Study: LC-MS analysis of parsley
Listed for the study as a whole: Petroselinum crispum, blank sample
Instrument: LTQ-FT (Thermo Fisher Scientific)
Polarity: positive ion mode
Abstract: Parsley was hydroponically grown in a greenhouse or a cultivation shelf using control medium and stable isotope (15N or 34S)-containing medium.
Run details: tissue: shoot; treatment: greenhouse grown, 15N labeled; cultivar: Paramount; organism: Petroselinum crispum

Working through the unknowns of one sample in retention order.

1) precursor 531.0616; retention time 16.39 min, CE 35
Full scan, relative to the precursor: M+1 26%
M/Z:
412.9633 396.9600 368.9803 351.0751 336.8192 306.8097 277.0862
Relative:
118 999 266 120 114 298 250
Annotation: Reads as inorganic or metal-containing ion.

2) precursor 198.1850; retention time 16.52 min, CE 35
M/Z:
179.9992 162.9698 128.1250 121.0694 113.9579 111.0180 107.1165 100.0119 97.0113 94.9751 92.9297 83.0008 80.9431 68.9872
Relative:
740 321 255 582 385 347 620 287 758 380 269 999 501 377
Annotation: Tentative composition C12H24NO+. Some main peaks are unassigned, so the spectrum may be mixed.

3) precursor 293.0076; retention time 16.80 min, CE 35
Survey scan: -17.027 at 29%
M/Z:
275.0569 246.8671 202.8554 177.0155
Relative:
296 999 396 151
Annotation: Reads as inorganic or metal-containing ion. This scan alone may not settle the call.

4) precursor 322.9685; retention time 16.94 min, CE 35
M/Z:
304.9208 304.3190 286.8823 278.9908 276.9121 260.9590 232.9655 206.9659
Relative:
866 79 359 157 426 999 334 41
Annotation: Reads as inorganic or metal-containing ion.

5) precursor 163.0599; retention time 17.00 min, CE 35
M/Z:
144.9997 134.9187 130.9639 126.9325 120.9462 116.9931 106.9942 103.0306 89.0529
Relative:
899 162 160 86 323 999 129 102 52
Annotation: Tentative composition C6H11O5+. Another ion of the same compound would help confirm this. Some main peaks are unassigned, so the spectrum may be mixed. The spectrum may be mixed.

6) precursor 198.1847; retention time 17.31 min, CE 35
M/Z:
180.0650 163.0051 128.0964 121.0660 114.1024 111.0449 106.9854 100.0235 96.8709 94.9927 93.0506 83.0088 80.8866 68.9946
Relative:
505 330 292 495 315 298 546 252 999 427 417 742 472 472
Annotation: No confident formula. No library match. The spectrum may be mixed.

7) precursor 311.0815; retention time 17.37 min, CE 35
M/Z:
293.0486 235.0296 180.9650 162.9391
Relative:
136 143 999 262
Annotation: Tentative composition C12H15N4O4S+. This scan alone may not settle the call. Some main peaks are unassigned, so the spectrum may be mixed.

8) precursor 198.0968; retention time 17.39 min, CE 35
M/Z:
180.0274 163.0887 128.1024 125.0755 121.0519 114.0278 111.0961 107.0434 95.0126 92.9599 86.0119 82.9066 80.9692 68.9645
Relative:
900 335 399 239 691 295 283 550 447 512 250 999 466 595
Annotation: No confident formula. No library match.
